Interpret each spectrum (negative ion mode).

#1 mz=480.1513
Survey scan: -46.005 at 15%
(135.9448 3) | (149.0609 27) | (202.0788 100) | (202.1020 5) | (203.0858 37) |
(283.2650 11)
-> Tentative formulas, best first: C22H26NO11- (score 0.86, explains 65%). Retention time: 80 s. Collision energy 30.

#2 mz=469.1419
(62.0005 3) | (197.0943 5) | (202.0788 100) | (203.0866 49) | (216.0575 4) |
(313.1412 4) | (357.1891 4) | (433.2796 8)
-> Tentative formulas, best first: C24H22FN2O7- (score 0.08, explains 84%). The spectrum may be mixed. Retention time: 79 s. Collision energy 30.

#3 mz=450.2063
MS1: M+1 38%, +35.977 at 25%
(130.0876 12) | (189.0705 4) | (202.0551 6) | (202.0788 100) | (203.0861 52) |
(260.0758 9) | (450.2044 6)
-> Tentative formulas, best first: C22H32N3O5S- (score 0.56, explains 90%). If right, neutral C22H33N3O5S, [M-H]-. Assuming C22H32N3O5S-: peaks explained: 260.0758 C14H14NO2S-, 130.0876 C6H12NO2-. Retention time: 81 s. Collision energy 30.

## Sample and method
Acquired on: Thermo Orbitrap Exploris 120
Preparation in this study: Cells scraped in cold 80% methanol, sonicated, dried under nitrogen, reconstituted; HILIC (BEH Amide) negative-mode Orbitrap Exploris 120, m/z 70-1050, MS2 HCD; pooled QC injected every 10 runs.
Run type: pooled QC
Sample: chromatography: HILIC; ACQUITY UPLC BEH Amide (150 x 2.1 mm, 1.7 μm); material: Tumor cells
Project: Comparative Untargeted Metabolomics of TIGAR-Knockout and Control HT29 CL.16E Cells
